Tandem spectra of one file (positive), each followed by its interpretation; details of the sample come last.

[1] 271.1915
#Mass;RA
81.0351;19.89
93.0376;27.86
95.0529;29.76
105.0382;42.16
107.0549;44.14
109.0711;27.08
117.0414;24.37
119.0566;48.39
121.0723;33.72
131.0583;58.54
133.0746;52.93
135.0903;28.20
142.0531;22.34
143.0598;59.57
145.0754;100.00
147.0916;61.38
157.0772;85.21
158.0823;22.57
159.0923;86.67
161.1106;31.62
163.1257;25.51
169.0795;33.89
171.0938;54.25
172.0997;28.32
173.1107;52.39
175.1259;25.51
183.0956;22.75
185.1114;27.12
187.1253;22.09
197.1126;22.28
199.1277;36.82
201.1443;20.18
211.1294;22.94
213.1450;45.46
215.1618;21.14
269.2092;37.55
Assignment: Fragments with one fitting formula: 145.0754 C9H9N2+, 143.0598 C9H7N2+. Retention time: 5.5 min.

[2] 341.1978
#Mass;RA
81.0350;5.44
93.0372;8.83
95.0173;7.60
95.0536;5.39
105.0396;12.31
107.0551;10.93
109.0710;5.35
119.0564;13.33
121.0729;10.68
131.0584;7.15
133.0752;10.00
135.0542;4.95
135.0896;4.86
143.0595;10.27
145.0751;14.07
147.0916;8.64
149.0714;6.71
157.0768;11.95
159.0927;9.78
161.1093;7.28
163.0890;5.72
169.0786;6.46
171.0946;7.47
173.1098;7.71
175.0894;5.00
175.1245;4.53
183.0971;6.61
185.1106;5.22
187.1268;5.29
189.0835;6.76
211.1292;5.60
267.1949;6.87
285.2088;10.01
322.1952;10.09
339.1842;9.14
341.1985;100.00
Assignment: No confident match or formula. Retention time: 5.6 min.

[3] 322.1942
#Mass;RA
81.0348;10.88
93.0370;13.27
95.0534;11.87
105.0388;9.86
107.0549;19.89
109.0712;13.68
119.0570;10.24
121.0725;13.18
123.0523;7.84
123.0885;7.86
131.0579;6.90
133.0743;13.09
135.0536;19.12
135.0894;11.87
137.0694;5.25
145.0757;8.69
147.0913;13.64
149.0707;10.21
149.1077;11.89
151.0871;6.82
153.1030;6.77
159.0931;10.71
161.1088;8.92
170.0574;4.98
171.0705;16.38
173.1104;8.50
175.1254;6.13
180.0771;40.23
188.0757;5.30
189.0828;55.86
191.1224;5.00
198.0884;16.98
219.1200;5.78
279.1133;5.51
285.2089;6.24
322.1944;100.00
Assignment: Fragments with one fitting formula: 151.0871 C8H11N2O+, 149.1077 C9H13N2+, 145.0757 C9H9N2+. Retention time: 5.6 min.

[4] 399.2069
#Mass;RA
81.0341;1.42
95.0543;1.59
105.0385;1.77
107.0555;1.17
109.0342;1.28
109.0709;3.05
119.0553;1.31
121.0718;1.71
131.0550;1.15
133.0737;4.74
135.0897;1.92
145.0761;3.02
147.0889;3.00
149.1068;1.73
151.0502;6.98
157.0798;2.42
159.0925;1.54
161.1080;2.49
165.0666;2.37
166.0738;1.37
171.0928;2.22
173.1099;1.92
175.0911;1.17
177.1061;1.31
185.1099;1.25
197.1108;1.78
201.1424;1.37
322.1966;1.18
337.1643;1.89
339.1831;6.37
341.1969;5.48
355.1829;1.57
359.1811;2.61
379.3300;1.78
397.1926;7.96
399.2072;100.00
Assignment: Fragments with one fitting formula: 149.1068 C9H13N2+, 145.0761 C9H9N2+. Retention time: 5.6 min.

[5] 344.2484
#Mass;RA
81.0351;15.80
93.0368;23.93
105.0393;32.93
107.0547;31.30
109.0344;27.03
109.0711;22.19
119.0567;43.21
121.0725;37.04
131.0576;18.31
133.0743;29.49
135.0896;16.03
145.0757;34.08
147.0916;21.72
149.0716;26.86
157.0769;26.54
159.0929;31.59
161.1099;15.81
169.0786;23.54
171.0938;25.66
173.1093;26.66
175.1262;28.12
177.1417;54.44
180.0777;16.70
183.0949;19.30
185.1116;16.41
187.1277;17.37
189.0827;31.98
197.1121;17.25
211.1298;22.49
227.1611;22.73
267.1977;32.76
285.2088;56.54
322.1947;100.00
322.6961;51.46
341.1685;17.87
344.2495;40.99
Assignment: Unassigned. Retention time: 5.6 min.

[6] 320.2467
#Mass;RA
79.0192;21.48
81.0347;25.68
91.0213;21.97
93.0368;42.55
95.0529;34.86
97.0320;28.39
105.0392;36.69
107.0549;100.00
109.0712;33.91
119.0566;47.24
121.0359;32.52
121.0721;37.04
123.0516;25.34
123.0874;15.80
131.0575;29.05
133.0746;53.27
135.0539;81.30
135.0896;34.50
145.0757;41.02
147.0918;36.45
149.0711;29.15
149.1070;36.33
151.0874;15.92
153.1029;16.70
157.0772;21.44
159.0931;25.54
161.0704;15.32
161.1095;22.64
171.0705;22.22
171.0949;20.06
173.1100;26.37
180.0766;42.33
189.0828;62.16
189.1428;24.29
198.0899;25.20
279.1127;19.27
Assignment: No annotation. Retention time: 5.7 min.

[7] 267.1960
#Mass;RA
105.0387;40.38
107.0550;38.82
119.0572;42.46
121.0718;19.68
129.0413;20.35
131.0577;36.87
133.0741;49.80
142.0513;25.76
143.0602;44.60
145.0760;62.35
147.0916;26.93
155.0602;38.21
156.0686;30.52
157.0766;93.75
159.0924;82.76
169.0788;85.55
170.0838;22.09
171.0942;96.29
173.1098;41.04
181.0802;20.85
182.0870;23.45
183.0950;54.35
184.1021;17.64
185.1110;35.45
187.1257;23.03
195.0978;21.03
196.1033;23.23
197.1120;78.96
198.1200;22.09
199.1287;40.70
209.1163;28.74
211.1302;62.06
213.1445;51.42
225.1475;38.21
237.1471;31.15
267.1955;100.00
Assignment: Losses from the precursor: C3H6 to 225.1475. Retention time: 5.7 min.

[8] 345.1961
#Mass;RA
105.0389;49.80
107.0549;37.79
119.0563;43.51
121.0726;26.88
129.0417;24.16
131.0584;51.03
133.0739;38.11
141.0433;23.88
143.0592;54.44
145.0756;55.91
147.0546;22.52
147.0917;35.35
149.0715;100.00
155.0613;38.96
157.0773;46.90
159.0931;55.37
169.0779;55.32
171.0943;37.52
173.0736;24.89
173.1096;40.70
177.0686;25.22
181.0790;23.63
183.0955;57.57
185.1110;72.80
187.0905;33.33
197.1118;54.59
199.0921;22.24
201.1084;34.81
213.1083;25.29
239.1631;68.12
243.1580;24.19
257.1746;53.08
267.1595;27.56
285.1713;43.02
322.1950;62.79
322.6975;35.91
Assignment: Fragments with one fitting formula: 145.0756 C9H9N2+. Retention time: 5.7 min.

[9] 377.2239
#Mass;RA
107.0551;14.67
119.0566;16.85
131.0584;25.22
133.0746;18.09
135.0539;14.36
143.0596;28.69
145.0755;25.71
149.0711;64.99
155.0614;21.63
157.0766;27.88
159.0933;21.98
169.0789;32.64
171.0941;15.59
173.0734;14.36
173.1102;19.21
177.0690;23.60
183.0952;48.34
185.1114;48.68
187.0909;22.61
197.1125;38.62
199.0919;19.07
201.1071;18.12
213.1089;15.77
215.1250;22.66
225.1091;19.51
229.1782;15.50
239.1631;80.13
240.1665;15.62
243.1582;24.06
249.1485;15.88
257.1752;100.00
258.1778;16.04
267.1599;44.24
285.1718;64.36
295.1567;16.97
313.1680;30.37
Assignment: Fragments with one fitting formula: 157.0766 C10H9N2+, 145.0755 C9H9N2+. Retention time: 5.7 min.

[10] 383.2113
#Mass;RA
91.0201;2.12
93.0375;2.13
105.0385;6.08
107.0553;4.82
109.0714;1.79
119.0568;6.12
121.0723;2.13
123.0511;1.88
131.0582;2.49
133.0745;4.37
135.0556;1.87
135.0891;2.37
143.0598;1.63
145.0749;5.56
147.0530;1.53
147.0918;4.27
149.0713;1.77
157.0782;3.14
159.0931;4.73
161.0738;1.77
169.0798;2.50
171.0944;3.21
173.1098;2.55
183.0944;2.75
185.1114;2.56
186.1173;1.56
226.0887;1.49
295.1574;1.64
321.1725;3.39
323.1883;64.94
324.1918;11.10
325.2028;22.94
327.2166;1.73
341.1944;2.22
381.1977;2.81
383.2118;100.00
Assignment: Losses from the precursor: C2H4O2 to 323.1883. Retention time: 5.8 min.

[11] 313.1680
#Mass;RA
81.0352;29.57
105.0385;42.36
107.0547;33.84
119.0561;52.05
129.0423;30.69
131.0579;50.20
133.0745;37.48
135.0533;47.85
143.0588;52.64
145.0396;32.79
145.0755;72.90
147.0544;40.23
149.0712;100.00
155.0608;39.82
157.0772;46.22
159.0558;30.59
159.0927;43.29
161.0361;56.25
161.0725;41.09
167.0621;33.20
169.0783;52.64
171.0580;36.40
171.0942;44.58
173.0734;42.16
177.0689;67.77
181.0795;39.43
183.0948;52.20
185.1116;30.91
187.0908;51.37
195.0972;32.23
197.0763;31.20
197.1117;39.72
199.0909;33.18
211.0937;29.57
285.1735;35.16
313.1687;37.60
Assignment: Losses from the precursor: CO to 285.1735. Fragments with one fitting formula: 155.0608 C10H7N2+, 145.0755 C9H9N2+. Retention time: 5.8 min.

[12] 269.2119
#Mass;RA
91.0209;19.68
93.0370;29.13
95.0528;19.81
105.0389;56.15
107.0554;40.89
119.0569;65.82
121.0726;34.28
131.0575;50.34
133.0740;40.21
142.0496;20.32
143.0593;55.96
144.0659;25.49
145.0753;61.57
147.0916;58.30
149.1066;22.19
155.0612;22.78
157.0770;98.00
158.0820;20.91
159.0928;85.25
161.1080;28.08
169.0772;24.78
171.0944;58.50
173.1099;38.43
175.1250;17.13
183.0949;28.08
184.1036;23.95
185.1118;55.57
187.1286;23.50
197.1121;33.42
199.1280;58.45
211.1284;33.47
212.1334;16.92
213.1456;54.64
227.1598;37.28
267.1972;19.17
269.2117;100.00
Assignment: Unknown. Retention time: 5.9 min.

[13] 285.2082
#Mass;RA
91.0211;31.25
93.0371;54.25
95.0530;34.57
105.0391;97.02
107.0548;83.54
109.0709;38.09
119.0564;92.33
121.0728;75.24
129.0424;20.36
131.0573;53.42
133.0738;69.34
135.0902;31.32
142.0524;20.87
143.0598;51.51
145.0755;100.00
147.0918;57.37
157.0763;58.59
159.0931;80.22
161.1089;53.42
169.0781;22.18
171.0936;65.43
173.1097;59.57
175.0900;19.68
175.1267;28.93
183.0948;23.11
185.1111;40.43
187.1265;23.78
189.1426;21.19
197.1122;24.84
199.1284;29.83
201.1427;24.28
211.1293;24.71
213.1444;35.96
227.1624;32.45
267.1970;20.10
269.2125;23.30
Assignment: Losses from the precursor: H2O to 267.1970. Fragments with one fitting formula: 157.0763 C10H9N2+, 145.0755 C9H9N2+, 143.0598 C9H7N2+. Retention time: 5.9 min.

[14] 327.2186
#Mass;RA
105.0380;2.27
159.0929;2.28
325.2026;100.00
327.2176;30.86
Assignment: Tentative formulas, best first: C19H27N4O+, score 0.30. Retention time: 5.9 min.

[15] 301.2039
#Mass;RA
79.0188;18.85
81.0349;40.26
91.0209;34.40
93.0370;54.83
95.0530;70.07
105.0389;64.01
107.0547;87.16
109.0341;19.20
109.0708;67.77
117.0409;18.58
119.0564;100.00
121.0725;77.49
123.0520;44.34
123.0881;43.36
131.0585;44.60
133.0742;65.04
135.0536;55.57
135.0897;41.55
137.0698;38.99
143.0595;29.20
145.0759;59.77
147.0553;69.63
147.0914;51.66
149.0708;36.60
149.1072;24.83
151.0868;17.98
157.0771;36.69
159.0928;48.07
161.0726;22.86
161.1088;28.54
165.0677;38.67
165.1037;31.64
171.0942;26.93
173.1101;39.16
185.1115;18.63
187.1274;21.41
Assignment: Fragments with one fitting formula: 151.0868 C8H11N2O+, 149.1072 C9H13N2+, 145.0759 C9H9N2+. Retention time: 5.9 min.

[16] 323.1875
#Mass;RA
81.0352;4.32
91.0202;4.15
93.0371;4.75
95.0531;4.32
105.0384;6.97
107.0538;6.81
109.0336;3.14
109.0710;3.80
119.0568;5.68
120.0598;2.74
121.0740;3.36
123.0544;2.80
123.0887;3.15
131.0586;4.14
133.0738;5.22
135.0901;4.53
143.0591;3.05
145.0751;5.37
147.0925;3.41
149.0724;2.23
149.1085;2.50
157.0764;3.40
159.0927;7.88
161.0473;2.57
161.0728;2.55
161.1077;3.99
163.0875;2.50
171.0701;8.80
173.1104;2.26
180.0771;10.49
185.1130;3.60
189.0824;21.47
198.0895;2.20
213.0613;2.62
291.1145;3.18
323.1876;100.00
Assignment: Fragments with one fitting formula: 161.1077 C10H13N2+, 157.0764 C10H9N2+. Retention time: 6.0 min.

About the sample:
Organism: Sarcophyton glaucum
Acquired on: maXis
Strain: S. glaucum clade F
Latitude and longitude as deposited: 7.27 N, 134.53 E
Material: soft coral crude extract
Extract: dichloromethane-methanol (1:1)
Method: C18 reverse phase, ESI positive, maXis
Setting: Short Drop-Off
Data set: Sarcophyton coral samples from Palau
Repository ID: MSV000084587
